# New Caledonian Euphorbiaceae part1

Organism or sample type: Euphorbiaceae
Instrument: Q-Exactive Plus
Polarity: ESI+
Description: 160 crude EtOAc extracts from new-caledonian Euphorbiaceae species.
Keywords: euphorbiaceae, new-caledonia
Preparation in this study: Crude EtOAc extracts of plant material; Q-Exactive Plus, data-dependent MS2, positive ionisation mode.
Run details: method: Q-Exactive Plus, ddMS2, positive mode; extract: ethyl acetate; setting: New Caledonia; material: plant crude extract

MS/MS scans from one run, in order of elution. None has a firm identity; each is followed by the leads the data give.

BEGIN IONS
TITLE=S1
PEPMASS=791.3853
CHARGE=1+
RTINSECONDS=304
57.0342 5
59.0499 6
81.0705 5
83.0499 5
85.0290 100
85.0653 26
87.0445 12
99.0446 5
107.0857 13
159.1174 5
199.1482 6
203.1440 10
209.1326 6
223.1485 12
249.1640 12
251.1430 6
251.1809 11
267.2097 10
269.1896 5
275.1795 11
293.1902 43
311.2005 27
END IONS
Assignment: Small ions: 107.0857 C8H11+, 85.0653 C5H9O+, 85.0290 C4H5O2+.

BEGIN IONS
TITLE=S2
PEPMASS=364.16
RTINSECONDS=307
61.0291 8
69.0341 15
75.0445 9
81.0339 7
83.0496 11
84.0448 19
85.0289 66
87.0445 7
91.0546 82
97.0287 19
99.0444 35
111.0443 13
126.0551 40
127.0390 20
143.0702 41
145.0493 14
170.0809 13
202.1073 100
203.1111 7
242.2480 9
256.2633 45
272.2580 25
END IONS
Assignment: Small ions: 143.0702 C7H11O3+, 91.0546 C7H7+, 85.0289 C4H5O2+. Possible markers: 91.0546 (benzyl or tropylium).

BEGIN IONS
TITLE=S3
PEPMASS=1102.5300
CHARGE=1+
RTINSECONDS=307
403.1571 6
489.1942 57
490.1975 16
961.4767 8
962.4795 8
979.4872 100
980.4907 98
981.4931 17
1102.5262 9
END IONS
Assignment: C55H82NaO21+; most likely C55H82O21 as [M+Na]+. No structure assigned. What was isolated is the M+1 isotope of that ion.

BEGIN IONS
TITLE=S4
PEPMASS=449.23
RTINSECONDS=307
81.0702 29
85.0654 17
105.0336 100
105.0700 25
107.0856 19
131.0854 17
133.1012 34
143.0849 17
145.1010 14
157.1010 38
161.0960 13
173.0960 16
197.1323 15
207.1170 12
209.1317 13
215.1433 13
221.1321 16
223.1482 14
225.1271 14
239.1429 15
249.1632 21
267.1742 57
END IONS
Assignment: Small ions: 157.1010 C12H13+, 105.0700 C8H9+, 81.0702 C6H9+.

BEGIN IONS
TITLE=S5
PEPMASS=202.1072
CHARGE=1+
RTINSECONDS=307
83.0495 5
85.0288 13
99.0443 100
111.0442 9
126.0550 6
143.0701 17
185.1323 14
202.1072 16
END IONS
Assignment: Small ions: 143.0701 C7H11O3+, 99.0443 C5H7O2+, 85.0288 C4H5O2+.

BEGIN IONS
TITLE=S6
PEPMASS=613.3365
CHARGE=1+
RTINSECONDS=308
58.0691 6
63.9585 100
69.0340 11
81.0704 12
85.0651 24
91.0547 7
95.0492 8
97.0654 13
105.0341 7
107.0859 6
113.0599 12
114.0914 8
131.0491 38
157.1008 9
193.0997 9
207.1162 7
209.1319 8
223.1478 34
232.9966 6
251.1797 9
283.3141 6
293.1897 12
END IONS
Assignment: Small ions: 113.0599 C6H9O2+, 97.0654 C6H9O+, 85.0651 C5H9O+.

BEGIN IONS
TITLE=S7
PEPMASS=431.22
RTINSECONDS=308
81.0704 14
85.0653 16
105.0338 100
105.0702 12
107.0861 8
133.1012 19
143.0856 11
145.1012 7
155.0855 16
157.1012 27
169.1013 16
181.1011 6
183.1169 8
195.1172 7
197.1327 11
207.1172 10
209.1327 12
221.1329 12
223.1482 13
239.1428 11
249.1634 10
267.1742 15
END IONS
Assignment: Small ions: 169.1013 C13H13+, 157.1012 C12H13+, 155.0855 C12H11+.

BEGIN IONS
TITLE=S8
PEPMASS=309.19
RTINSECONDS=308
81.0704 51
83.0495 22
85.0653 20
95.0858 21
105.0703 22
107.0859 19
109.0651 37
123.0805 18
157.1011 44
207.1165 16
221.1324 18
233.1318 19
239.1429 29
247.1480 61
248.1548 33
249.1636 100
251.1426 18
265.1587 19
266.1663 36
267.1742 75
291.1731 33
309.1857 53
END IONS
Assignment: Small ions: 109.0651 C7H9O+, 105.0703 C8H9+, 81.0704 C6H9+.
